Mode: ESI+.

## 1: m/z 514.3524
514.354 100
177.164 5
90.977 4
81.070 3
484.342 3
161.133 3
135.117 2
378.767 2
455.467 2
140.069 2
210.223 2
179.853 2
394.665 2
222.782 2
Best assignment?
Best ion formula, uncertain: C31H48NO5+. Observed at 5.3 min.

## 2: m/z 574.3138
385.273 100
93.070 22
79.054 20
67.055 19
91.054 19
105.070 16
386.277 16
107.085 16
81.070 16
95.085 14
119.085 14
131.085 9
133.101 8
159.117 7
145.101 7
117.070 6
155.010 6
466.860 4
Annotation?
Tentatively the lipid LPG 22:6 (C28H45O9P, [M+NH4]+). (p = 0.54). Observed at 6.1 min.
Peak assignments: 67.055 C5H7+ | 79.054 C6H7+ | 81.070 C6H9+ | 91.054 C7H7+ | 93.070 C7H9+ | 95.085 C7H11+ | 105.070 C8H9+ | 107.085 C8H11+ | 117.070 C9H9+ | 119.085 C9H11+ | 131.085 C10H11+ | 133.101 C10H13+ | 145.101 C11H13+ | 155.010 C3H8O5P+ | 159.117 C12H15+ | 385.273 C25H37O3+

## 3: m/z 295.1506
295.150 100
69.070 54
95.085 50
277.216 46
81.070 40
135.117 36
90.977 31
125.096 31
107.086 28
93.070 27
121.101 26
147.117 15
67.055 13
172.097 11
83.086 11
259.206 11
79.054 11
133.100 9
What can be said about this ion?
Best ion formula, uncertain: C14H24NaO5+. (p = 0.52). Observed at 5.1 min.
Peak assignments: 67.055 C5H7+ | 69.070 C5H9+ | 79.054 C6H7+ | 81.070 C6H9+ | 83.086 C6H11+ | 93.070 C7H9+ | 95.085 C7H11+ | 107.086 C8H11+ | 121.101 C9H13+ | 125.096 C8H13O+ | 135.117 C10H15+ | 147.117 C11H15+ | 295.150 precursor

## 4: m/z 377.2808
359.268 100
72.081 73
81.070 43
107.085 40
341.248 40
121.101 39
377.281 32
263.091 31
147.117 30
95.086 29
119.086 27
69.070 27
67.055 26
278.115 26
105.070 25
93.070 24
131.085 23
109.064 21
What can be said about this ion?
Formula candidates: C22H37N2O3+ (85% of fragment height). Fragments with one fitting formula: 147.117 C11H15+, 131.085 C10H11+, 121.101 C9H13+, 119.086 C9H11+, 107.085 C8H11+, 105.070 C8H9+, 95.086 C7H11+, 93.070 C7H9+, 81.070 C6H9+, 72.081 C4H10N+, 69.070 C5H9+, 67.055 C5H7+. Observed at 4.3 min.

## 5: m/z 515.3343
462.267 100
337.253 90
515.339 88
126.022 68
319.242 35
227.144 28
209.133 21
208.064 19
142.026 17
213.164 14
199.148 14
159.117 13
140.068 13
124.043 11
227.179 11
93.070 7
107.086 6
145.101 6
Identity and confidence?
Fragments with one fitting formula: 159.117 C12H15+, 145.101 C11H13+, 107.086 C8H11+, 93.070 C7H9+. Observed at 4.2 min.

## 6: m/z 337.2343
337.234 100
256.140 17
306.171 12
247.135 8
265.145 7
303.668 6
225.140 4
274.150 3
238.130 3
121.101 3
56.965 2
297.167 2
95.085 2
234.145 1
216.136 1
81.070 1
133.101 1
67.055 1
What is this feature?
Best ion formula, uncertain: C18H34NaO4+. This spectrum alone may not be enough to confirm it. Observed at 5.3 min.

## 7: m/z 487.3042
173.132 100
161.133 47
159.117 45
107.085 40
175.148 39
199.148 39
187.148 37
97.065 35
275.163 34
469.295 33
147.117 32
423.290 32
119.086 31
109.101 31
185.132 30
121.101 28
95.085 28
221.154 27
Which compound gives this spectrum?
Composition C29H43O6+; not identified further. A better scan would help confirm this. (p = 0.92). Observed at 5.6 min.
Peak assignments: 95.085 C7H11+ | 97.065 C6H9O+ | 107.085 C8H11+ | 109.101 C8H13+ | 119.086 C9H11+ | 121.101 C9H13+ | 147.117 C11H15+ | 159.117 C12H15+ | 161.133 C12H17+ | 173.132 C13H17+ | 175.148 C13H19+ | 185.132 C14H17+ | 187.148 C14H19+ | 199.148 C15H19+ | 221.154 C14H21O2+ | 275.163 C17H23O3+ | 423.290 C28H39O3+ (loss of CH2O2 + H2O) | 469.295 C29H41O5+ (loss of H2O)

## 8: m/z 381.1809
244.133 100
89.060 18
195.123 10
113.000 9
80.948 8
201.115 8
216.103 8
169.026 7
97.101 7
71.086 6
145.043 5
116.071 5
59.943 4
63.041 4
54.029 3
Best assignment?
Best ion formula, uncertain: C22H25N2O4+. (p = 0.55). Observed at 7.0 min.
Peak assignments: 71.086 C5H11+ | 97.101 C7H13+ | 116.071 C5H10NO2+ | 244.133 C15H18NO2+

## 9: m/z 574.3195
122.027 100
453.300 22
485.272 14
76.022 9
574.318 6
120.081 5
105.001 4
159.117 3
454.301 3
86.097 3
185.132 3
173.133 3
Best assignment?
Formula candidates: C32H48NO6S+ (91% of fragment height). Assuming C32H48NO6S+: peaks explained: 485.272 C29H41O4S+, 453.300 C29H41O4+, 122.027 C3H8NO2S+, 120.081 C8H10N+, 105.001 C3H5O2S+, 76.022 C2H6NS+. Observed at 4.2 min.

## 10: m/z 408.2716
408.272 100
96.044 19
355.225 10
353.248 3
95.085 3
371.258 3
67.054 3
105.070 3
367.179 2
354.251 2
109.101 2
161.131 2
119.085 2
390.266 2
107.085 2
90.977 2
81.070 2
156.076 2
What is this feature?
Fragments with one fitting formula: 156.076 C6H10N3O2+, 109.101 C8H13+, 107.085 C8H11+, 105.070 C8H9+, 96.044 C5H6NO+, 95.085 C7H11+, 81.070 C6H9+, 67.054 C5H7+. Observed at 4.3 min.

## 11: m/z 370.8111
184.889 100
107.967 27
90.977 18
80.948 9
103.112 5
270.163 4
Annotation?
Reads as inorganic or metal-containing ion. (p = 0.65). Observed at 8.6 min.

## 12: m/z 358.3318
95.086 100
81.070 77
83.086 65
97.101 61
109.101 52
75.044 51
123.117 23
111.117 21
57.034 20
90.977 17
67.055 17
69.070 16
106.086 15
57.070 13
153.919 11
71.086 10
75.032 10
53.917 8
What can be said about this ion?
Ion C21H44NO3+, likely [M+NH4]+ of C21H40O3; structure open. (p = 0.89). Observed at 6.9 min.
Peak assignments: 57.034 C3H5O+ | 57.070 C4H9+ | 67.055 C5H7+ | 69.070 C5H9+ | 71.086 C5H11+ | 75.044 C3H7O2+ | 81.070 C6H9+ | 83.086 C6H11+ | 95.086 C7H11+ | 97.101 C7H13+ | 109.101 C8H13+ | 111.117 C8H15+ | 123.117 C9H15+

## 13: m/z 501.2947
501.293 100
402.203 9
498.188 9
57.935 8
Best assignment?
Composition C24H47NaO7P+; not identified further. Another ion of the same compound would help confirm this. Observed at 6.4 min.

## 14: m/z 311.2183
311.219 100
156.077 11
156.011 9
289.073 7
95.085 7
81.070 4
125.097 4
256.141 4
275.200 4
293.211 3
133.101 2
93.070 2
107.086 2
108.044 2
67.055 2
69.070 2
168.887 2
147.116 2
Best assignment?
Composition C16H32NaO4+; not identified further. Another ion of the same compound would help confirm this. Observed at 4.6 min.

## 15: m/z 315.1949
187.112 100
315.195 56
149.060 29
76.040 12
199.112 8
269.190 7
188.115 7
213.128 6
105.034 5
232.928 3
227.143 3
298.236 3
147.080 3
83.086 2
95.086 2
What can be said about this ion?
Tentatively CC(C)c1ccc2c(c1)C(=O)CC1C(C)(C(=O)O)CCCC21C (C20H26O3, [M+H]+). Class: Prenol lipids. (p = 0.67). Observed at 6.0 min.
Peak assignments: 105.034 C7H5O+ | 149.060 C9H9O2+ | 187.112 C13H15O+ | 199.112 C14H15O+ | 213.128 C15H17O+ | 269.190 C19H25O+ (loss of CH2O2) | 315.195 precursor
Chance of each structure for C20H26O3 [M+H]+: CC(C)c1ccc2c(c1)C(=O)CC1C(C)(C(=O)O)CCCC21C, p=0.67 | CC(C)c1ccc2c(c1)CC(=O)C1C(C)(C(=O)O)CCCC21C, p=0.05 | CC(C)c1ccc2c(c1)C(=O)CC1(C)C(C(=O)O)CCCC21C, p=0.04 | CC(C)c1ccc2c(c1)C(=O)CC1C(C)(OC=O)CCCC21C, p=0.03 | none of these, p=0.21

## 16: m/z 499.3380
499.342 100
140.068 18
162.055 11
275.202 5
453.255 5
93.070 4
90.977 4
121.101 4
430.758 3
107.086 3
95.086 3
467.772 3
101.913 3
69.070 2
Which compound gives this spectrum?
Fragments with one fitting formula: 121.101 C9H13+, 107.086 C8H11+, 95.086 C7H11+, 93.070 C7H9+, 69.070 C5H9+. Observed at 5.0 min.

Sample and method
Species: Mus musculus
Acquired on: Q Exactive
Preparation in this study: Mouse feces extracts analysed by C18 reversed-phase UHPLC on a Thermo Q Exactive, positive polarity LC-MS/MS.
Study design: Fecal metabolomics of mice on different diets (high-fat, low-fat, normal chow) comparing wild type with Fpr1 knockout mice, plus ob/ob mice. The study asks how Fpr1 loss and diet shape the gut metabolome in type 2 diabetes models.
Genotype: ob/ob leptin-deficient
Medium: normal chow diet
Material: feces
Project: SEED - Fpr1
